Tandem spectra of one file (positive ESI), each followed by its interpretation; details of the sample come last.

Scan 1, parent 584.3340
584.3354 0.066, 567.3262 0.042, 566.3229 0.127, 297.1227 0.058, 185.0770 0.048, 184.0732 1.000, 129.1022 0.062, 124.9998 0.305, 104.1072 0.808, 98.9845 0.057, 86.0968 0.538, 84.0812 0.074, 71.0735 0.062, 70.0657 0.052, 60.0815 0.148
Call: Tentatively the lipid LPC 22:6;O (C30H50NO8P, [M+H]+). Estimated probability 0.59. It comes off at 2.8 min.
Annotated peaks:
  584.3354 = precursor
  566.3229 = C30H49NO7P+ loss of H2O
  184.0732 = C5H15NO4P+
  124.9998 = C2H6O4P+
  104.1072 = C5H14NO+
  98.9845 = H4O4P+
  86.0968 = C5H12N+
  84.0812 = C5H10N+
  70.0657 = C4H8N+
  60.0815 = C3H10N+

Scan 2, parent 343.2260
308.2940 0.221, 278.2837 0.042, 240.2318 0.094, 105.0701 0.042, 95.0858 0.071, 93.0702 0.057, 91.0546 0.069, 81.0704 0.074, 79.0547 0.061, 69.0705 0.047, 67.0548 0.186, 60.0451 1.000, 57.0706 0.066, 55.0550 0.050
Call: Composition C22H31O3+; not identified further. This scan alone may not settle the call. Much of the strong signal is not assigned to this ion. It comes off at 2.8 min.

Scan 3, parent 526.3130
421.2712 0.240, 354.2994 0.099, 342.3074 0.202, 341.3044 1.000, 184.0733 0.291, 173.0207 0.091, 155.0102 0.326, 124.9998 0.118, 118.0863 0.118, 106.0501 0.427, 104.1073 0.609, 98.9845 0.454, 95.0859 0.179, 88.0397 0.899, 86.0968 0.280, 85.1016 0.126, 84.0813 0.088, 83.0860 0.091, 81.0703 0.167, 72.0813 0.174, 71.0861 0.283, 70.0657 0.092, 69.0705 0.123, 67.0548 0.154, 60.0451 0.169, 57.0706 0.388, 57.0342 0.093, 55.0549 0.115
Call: Tentatively the lipid LPS 18:0 (C24H48NO9P, [M+H]+). Estimated probability 0.90. It comes off at 2.8 min.
Annotated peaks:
  421.2712 = C21H42O6P+
  354.2994 = C21H40NO3+
  341.3044 = C21H41O3+
  184.0733 = C5H15NO4P+
  173.0207 = C3H10O6P+
  155.0102 = C3H8O5P+
  124.9998 = C2H6O4P+
  118.0863 = C5H12NO2+
  106.0501 = C3H8NO3+
  104.1073 = C5H14NO+
  98.9845 = H4O4P+
  95.0859 = C7H11+
  88.0397 = C3H6NO2+
  86.0968 = C5H12N+
  85.1016 = C6H13+
  84.0813 = C5H10N+
  83.0860 = C6H11+
  81.0703 = C6H9+
  72.0813 = C4H10N+
  71.0861 = C5H11+
  70.0657 = C4H8N+
  69.0705 = C5H9+
  67.0548 = C5H7+
  60.0451 = C2H6NO+
  57.0706 = C4H9+
  57.0342 = C3H5O+
  55.0549 = C4H7+

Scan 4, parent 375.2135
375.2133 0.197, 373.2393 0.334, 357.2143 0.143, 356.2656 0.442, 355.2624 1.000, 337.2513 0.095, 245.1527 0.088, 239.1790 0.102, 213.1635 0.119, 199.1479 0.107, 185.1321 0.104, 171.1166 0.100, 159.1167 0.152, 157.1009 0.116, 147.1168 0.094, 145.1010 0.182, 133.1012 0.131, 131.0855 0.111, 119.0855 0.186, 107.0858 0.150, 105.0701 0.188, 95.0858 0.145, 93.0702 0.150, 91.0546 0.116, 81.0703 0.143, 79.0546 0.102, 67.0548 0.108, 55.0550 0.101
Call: Best ion formula, uncertain: C20H32NaO5+. Estimated probability 0.71. It comes off at 2.8 min.
Annotated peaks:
  375.2133 = precursor
  245.1527 = C14H22NaO2+
  239.1790 = C18H23+
  213.1635 = C16H21+
  199.1479 = C15H19+
  185.1321 = C14H17+
  171.1166 = C13H15+
  159.1167 = C12H15+
  157.1009 = C12H13+
  147.1168 = C11H15+
  145.1010 = C11H13+
  133.1012 = C10H13+
  131.0855 = C10H11+
  119.0855 = C9H11+
  107.0858 = C8H11+
  105.0701 = C8H9+
  95.0858 = C7H11+
  93.0702 = C7H9+
  91.0546 = C7H7+
  81.0703 = C6H9+
  79.0546 = C6H7+
  67.0548 = C5H7+
  55.0550 = C4H7+

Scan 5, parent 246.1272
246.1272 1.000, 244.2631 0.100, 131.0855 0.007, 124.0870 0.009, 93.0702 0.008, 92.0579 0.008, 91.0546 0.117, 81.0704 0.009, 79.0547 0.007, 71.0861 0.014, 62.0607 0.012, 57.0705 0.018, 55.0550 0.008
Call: Best ion formula, uncertain: C18H16N+. Estimated probability 0.70. It comes off at 2.8 min.
Annotated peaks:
  246.1272 = precursor
  131.0855 = C10H11+
  93.0702 = C7H9+
  91.0546 = C7H7+
  81.0704 = C6H9+
  79.0547 = C6H7+
  57.0705 = C4H9+
  55.0550 = C4H7+

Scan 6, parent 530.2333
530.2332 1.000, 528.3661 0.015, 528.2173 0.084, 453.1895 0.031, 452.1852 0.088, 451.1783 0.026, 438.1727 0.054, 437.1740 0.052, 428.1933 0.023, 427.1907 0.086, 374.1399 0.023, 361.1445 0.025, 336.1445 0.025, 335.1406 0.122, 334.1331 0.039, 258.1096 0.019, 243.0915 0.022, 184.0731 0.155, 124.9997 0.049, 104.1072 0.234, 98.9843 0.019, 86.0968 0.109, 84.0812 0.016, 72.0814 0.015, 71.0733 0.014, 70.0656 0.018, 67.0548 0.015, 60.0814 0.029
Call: By mass alone: 104.1072 C5H14NO+, 86.0968 C5H12N+, 84.0812 C5H10N+, 72.0814 C4H10N+, 70.0656 C4H8N+, 67.0548 C5H7+, 60.0814 C3H10N+. No formula scored well. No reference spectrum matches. It comes off at 2.8 min.

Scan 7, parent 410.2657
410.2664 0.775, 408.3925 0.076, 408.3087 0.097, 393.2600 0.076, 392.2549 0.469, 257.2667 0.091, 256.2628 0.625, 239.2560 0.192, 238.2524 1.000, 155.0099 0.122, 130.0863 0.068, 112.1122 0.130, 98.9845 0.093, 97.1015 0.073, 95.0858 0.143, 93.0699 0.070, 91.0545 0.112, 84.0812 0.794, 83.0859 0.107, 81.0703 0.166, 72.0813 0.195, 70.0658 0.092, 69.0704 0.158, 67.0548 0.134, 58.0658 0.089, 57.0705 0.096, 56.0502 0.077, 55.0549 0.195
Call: Probably LPE O-14:1, C19H40NO6P, as [M+H]+. Estimated probability 0.87. It comes off at 2.9 min.
Annotated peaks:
  410.2664 = precursor
  392.2549 = C19H39NO5P+ loss of H2O
  256.2628 = C16H34NO+
  238.2524 = C16H32N+
  155.0099 = C3H8O5P+
  130.0863 = C6H12NO2+
  112.1122 = C7H14N+
  98.9845 = H4O4P+
  97.1015 = C7H13+
  95.0858 = C7H11+
  93.0699 = C7H9+
  91.0545 = C7H7+
  84.0812 = C5H10N+
  83.0859 = C6H11+
  81.0703 = C6H9+
  72.0813 = C4H10N+
  70.0658 = C4H8N+
  69.0704 = C5H9+
  67.0548 = C5H7+
  58.0658 = C3H8N+
  57.0705 = C4H9+
  56.0502 = C3H6N+
  55.0549 = C4H7+

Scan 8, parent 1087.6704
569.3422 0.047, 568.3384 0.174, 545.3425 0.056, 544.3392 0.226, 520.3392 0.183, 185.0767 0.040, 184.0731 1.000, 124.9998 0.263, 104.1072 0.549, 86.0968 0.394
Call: Best ion formula, uncertain: C56H101N2O14P2+. Estimated probability 0.59. It comes off at 2.9 min.
Annotated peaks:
  184.0731 = C5H15NO4P+
  124.9998 = C2H6O4P+
  104.1072 = C5H14NO+
  86.0968 = C5H12N+

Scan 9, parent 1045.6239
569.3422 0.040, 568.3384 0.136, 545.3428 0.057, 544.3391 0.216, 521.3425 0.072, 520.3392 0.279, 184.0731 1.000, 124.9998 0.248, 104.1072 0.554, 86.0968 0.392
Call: By mass alone: 104.1072 C5H14NO+, 86.0968 C5H12N+. No formula scored well. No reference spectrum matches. It comes off at 2.9 min.

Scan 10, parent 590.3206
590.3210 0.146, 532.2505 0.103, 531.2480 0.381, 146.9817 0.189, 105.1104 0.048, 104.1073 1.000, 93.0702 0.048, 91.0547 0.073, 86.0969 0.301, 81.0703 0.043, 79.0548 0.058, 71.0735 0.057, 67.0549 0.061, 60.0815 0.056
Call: Tentatively the lipid LPC 22:6 (C30H50NO7P, [M+Na]+). Estimated probability 0.70. It comes off at 2.9 min.
Annotated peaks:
  590.3210 = precursor
  531.2480 = C27H41NaO7P+ loss of C3H9N
  146.9817 = C2H5NaO4P+
  104.1073 = C5H14NO+
  93.0702 = C7H9+
  91.0547 = C7H7+
  86.0969 = C5H12N+
  81.0703 = C6H9+
  79.0548 = C6H7+
  67.0549 = C5H7+
  60.0815 = C3H10N+

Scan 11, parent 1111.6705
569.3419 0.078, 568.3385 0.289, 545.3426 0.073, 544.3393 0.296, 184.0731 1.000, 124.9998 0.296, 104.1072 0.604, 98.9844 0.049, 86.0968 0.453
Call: By mass alone: 104.1072 C5H14NO+, 86.0968 C5H12N+. No formula scored well. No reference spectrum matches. It comes off at 2.9 min.

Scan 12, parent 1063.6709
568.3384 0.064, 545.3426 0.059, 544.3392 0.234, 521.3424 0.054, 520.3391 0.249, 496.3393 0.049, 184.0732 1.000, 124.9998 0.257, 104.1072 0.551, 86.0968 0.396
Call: By mass alone: 104.1072 C5H14NO+, 86.0968 C5H12N+. No formula scored well. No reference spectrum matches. It comes off at 2.9 min.

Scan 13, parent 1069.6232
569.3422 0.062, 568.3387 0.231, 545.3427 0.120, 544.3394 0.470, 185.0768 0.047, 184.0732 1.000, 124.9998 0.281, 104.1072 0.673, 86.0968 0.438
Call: By mass alone: 104.1072 C5H14NO+, 86.0968 C5H12N+. No formula scored well. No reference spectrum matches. It comes off at 2.9 min.

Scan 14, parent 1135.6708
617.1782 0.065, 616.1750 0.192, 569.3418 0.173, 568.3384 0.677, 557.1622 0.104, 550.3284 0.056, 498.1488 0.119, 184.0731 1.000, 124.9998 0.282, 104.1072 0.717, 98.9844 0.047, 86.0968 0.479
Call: Best ion formula, uncertain: C60H101N2O14P2+. Class: Glycerophospholipids. Estimated probability 0.81. It comes off at 2.9 min.
Annotated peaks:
  184.0731 = C5H15NO4P+
  124.9998 = C2H6O4P+
  104.1072 = C5H14NO+
  98.9844 = H4O4P+
  86.0968 = C5H12N+

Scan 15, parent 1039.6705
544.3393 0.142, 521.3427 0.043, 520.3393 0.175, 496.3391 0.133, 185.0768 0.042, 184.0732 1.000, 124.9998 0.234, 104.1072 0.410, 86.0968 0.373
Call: Best ion formula, uncertain: C52H101N2O14P2+. Estimated probability 0.80. It comes off at 2.9 min.
Annotated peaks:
  184.0732 = C5H15NO4P+
  124.9998 = C2H6O4P+
  104.1072 = C5H14NO+
  86.0968 = C5H12N+

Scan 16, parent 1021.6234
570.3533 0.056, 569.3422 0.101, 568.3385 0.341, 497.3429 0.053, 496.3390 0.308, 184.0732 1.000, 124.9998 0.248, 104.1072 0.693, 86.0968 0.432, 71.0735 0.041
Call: By mass alone: 104.1072 C5H14NO+, 86.0968 C5H12N+. No formula scored well. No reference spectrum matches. It comes off at 2.9 min.

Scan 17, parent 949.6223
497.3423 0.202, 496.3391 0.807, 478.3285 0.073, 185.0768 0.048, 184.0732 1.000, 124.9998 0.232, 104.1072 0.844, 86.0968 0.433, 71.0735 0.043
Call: By mass alone: 104.1072 C5H14NO+, 86.0968 C5H12N+. No formula scored well. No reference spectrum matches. It comes off at 2.9 min.

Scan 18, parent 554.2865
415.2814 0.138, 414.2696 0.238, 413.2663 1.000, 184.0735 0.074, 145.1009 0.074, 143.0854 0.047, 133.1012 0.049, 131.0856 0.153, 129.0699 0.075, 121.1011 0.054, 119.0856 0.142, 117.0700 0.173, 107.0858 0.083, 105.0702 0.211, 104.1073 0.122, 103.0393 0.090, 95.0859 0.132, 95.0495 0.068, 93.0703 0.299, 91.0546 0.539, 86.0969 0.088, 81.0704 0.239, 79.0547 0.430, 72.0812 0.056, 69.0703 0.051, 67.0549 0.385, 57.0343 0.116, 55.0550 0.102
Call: By mass alone: 145.1009 C11H13+, 131.0856 C10H11+, 129.0699 C10H9+, 121.1011 C9H13+, 119.0856 C9H11+, 117.0700 C9H9+, 107.0858 C8H11+, 105.0702 C8H9+, 104.1073 C5H14NO+, 103.0393 C4H7O3+, 95.0859 C7H11+, 95.0495 C6H7O+, 93.0703 C7H9+, 91.0546 C7H7+, 86.0969 C5H12N+, 81.0704 C6H9+, 79.0547 C6H7+, 72.0812 C4H10N+, 69.0703 C5H9+, 67.0549 C5H7+, 57.0343 C3H5O+, 55.0550 C4H7+. No formula scored well. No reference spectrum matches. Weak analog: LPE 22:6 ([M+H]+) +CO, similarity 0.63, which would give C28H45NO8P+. It comes off at 2.9 min.

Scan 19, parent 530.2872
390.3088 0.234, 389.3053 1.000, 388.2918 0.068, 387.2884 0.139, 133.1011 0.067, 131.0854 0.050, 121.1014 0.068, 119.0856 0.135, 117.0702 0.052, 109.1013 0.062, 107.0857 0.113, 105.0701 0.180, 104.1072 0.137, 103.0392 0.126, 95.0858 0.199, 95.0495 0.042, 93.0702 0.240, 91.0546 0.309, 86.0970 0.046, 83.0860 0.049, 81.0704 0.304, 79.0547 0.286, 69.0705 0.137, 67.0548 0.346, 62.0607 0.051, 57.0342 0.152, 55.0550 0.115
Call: Best ion formula, uncertain: C26H45NO8P+. Estimated probability 0.60. It comes off at 3.0 min.
Possible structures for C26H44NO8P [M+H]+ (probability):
  CCCCCC=CCC=CCC=CCC=CCCCC(=O)OC(COC=O)COP(=O)(O)OCCN (in silico): 0.07
  CCCCCC=CCC=CCC=CCC=CCCCC(=O)OCC(COP(=O)(O)OCCN)OC=O (in silico): 0.05
  not listed: 0.88
Annotated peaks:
  389.3053 = C25H41O3+
  387.2884 = C25H39O3+
  133.1011 = C10H13+
  131.0854 = C10H11+
  121.1014 = C9H13+
  119.0856 = C9H11+
  117.0702 = C9H9+
  109.1013 = C8H13+
  107.0857 = C8H11+
  105.0701 = C8H9+
  104.1072 = C5H14NO+
  103.0392 = C4H7O3+
  95.0858 = C7H11+
  95.0495 = C6H7O+
  93.0702 = C7H9+
  91.0546 = C7H7+
  86.0970 = C5H12N+
  83.0860 = C6H11+
  81.0704 = C6H9+
  79.0547 = C6H7+
  69.0705 = C5H9+
  67.0548 = C5H7+
  62.0607 = C2H8NO+
  57.0342 = C3H5O+
  55.0550 = C4H7+

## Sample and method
Source: Mus musculus
Mass spectrometer: Q Exactive Plus
Study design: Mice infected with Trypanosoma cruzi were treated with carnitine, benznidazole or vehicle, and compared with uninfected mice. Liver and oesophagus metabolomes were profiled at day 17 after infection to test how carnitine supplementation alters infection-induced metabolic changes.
Health: acute Chagas disease
Strain: C3H/HeJ
Material: oesophagus
Method: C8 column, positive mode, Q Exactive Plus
Time: 17 days after infection
Treatment: infected, vehicle (water)
Study: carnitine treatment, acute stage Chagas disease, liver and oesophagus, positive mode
